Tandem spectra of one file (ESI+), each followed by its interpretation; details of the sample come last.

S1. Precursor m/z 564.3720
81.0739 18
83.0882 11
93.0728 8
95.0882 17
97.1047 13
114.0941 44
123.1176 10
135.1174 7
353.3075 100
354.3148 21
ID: Fragments with one fitting formula: 135.1174 C10H15+, 123.1176 C9H15+. Formula: undetermined. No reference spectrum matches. RT = 387 s

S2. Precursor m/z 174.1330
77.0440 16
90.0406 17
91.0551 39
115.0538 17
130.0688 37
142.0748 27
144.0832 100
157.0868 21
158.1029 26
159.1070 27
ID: Formula: undetermined. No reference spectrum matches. RT = 386 s

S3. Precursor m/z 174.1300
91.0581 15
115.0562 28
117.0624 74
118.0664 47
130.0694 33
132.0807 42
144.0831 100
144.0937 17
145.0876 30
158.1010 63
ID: Mass differences fit C4H8 to 118.0664, C3H9N to 115.0562. Fragments with one fitting formula: 118.0664 C8H8N+. Formula: undetermined. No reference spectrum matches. RT = 387 s

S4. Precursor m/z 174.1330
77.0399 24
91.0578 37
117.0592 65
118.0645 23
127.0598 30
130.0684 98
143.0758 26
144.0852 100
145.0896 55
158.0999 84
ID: Formula: undetermined. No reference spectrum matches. RT = 383 s

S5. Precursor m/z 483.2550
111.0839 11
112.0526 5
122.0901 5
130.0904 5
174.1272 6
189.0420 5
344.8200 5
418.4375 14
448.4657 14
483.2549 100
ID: Formula: undetermined. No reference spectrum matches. RT = 383 s

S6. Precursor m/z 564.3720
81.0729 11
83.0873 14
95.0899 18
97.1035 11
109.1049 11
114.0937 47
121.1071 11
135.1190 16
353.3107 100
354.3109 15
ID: Formula: undetermined. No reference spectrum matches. RT = 387 s

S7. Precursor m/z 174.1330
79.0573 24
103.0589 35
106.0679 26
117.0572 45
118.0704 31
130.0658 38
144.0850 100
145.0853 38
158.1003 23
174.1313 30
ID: Mass differences fit C4H8 to 118.0704. Formula: undetermined. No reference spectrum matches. RT = 385 s

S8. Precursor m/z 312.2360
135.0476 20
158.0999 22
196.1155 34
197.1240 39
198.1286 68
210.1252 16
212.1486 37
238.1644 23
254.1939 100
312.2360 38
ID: Formula: undetermined. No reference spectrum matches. RT = 383 s

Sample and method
Source: Bacillus velezensis and Burkholderia glumae
Instrument: Xevo G2 Q-Tof
Preparation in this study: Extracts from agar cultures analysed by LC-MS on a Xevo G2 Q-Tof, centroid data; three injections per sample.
Setting: co-culture zone, pathogen side
Treatment: co-culture with B. glumae
Study: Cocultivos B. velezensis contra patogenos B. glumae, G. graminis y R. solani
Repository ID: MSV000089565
